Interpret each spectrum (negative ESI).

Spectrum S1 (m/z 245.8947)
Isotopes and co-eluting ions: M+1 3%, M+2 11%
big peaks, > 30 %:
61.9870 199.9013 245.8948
Reads as inorganic or metal-containing ion. A better scan would help confirm this. Eluted at 745 s. Collision energy 30.

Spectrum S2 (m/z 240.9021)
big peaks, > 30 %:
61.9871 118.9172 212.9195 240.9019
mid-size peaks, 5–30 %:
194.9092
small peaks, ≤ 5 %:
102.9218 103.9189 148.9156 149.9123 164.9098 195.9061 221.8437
Reads as inorganic or metal-containing ion. Eluted at 745 s. Collision energy 30.

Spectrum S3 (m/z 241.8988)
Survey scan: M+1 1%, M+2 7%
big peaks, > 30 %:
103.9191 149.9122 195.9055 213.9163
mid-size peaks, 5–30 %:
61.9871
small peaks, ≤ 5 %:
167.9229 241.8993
Reads as inorganic or metal-containing ion. Eluted at 745 s. Collision energy 30.

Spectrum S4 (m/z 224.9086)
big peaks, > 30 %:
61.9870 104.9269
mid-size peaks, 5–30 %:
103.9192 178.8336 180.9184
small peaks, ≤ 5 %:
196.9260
Reads as inorganic or metal-containing ion. Eluted at 746 s. Collision energy 30.

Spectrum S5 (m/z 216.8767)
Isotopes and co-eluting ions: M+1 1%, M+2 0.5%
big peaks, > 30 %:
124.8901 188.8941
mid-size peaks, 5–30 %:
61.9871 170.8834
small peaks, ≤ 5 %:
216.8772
Reads as inorganic or metal-containing ion. Eluted at 746 s. Collision energy 30.

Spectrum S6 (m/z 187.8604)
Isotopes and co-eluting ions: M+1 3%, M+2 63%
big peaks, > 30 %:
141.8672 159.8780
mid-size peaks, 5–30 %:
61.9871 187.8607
Reads as inorganic or metal-containing ion. Eluted at 747 s. Collision energy 30.

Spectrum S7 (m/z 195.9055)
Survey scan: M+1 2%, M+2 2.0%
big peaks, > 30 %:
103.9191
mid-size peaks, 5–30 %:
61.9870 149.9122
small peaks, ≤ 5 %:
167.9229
Reads as inorganic or metal-containing ion. Eluted at 747 s. Collision energy 30.

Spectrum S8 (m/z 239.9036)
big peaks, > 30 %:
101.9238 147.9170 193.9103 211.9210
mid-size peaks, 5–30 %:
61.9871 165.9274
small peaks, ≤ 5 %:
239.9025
Reads as inorganic or metal-containing ion. Eluted at 747 s. Collision energy 30.

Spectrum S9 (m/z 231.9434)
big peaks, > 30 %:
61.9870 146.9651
Reads as salt cluster ion (N3O9Na2-). Eluted at 748 s. Collision energy 30.

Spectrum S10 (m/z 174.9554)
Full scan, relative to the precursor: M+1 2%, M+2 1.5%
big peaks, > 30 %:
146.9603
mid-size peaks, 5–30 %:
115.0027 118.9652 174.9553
Reads as inorganic or metal-containing ion. Eluted at 748 s. Collision energy 30.

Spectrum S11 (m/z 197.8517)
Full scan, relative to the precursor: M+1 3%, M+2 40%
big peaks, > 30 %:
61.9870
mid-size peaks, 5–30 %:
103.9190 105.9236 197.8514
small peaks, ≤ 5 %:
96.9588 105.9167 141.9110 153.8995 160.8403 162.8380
Reads as inorganic or metal-containing ion. Eluted at 748 s. Collision energy 30.

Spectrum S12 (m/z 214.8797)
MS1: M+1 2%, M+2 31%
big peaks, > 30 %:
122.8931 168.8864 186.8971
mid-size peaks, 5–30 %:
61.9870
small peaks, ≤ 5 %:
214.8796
Reads as inorganic or metal-containing ion. Eluted at 748 s. Collision energy 30.

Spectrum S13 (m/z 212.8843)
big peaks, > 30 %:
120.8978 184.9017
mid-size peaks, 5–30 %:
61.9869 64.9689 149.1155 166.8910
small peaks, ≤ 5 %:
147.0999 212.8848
Reads as inorganic or metal-containing ion. Eluted at 748 s. Collision energy 30.

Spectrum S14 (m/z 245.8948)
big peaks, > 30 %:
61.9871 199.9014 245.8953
Reads as inorganic or metal-containing ion. Eluted at 749 s. Collision energy 30.

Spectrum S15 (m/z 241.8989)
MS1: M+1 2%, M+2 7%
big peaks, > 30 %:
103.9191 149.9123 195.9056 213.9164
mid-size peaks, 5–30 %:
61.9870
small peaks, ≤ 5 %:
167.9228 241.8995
Reads as inorganic or metal-containing ion. Eluted at 749 s. Collision energy 30.

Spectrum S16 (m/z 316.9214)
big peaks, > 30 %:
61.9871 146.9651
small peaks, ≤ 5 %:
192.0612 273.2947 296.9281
Reads as inorganic or metal-containing ion. Eluted at 749 s. Collision energy 30.

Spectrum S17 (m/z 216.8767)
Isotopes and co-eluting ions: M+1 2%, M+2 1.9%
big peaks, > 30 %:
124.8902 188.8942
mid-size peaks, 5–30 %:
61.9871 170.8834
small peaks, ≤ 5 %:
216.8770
Reads as inorganic or metal-containing ion. Eluted at 749 s. Collision energy 30.

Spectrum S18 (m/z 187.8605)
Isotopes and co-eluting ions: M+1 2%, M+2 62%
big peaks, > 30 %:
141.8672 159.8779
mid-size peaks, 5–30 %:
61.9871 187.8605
Reads as inorganic or metal-containing ion. Eluted at 750 s. Collision energy 30.

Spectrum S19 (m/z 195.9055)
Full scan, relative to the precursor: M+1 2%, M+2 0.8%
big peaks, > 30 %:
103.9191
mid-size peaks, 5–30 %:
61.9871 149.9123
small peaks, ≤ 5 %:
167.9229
Reads as inorganic or metal-containing ion. Eluted at 750 s. Collision energy 30.

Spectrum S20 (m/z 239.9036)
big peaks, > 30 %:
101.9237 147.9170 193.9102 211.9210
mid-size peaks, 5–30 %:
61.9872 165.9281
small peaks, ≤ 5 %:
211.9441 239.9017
Reads as inorganic or metal-containing ion. Eluted at 751 s. Collision energy 30.

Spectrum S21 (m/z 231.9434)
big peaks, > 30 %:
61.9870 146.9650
Reads as inorganic or metal-containing ion. Eluted at 751 s. Collision energy 30.

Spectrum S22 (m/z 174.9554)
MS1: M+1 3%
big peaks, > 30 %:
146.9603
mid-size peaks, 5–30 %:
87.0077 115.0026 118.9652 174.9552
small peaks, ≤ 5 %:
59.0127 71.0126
Reads as inorganic or metal-containing ion. Eluted at 751 s. Collision energy 30.

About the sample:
Organism or sample type: Arabidopsis thaliana
Mass spectrometer: Thermo Q Exactive HF hybrid Orbitrap
Sample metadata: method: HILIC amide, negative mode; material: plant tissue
Project: Arabidopsis Nit1 knockout metabolomics
Repository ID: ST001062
